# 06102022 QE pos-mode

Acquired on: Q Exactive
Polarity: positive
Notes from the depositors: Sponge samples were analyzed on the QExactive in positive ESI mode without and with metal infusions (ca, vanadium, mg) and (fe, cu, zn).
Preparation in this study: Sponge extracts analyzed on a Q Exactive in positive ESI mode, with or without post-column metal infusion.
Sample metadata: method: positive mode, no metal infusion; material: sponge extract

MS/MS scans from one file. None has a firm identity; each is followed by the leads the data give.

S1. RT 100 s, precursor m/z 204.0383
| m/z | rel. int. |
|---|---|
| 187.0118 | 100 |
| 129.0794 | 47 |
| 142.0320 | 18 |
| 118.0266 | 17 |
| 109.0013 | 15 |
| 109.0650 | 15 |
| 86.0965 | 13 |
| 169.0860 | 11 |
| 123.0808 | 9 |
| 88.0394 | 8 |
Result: Tentative composition C7H7N3NaO3+. (p = 0.53).
Assigned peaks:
187.0118 C7H4N2NaO3+ (loss of NH3)
118.0266 C5H5NNaO+ (loss of C2H2N2O2)
109.0013 C2H2N2NaO2+ (loss of C5H5NO)
88.0394 C3H6NO2+ (loss of C4HN2NaO)

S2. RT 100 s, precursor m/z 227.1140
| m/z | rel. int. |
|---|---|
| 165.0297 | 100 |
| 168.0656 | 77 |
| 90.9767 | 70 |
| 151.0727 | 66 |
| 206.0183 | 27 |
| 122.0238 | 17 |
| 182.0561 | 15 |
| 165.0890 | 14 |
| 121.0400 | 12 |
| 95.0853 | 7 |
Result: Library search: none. No confident formula. Losses from the precursor: C2H7N to 182.0561. Low-mass fragments fit 168.0656 C8H10NO3+, 95.0853 C7H11+.

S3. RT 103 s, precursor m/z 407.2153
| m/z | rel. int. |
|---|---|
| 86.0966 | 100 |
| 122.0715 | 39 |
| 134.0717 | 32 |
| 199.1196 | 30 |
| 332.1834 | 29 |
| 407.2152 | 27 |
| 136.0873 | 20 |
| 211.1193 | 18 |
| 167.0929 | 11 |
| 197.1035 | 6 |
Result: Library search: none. Tentative formulas, best first: C17H27N8O4+ 0.09. Losses from the precursor: C2H5NO2 to 332.1834. Low-mass fragments fit 167.0929 C7H11N4O+, 136.0873 C7H10N3+, 134.0717 C7H8N3+, 122.0715 C6H8N3+, 86.0966 C5H12N+.
